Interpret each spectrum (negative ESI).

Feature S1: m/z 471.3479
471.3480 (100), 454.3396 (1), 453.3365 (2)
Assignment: Ion formula C30H47O4-; adduct and structure open. Collision energy 27.5.
Fragment ions: 453.3365 = C30H45O3- (loss of H2O); 471.3480 = C30H47O4- precursor

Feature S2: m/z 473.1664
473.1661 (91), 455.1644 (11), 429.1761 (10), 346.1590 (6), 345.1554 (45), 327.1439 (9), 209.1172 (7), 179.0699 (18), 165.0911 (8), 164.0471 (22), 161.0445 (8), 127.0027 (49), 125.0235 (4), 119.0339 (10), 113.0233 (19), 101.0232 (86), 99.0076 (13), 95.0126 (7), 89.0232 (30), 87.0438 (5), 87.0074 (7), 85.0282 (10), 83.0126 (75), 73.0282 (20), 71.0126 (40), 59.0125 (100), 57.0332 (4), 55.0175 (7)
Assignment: Ion formula C21H29O12-; adduct and structure open. Collision energy 27.5.

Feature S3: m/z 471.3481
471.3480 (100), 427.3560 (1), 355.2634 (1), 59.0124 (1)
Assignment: Tentative composition C30H47O4-. Collision energy 27.5.

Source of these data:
Study organism: Catalpa ovata
Acquired on: Q Exactive
Data set: Reference metabolome of Catalpa ovata, several tissues, redundant spectra removed
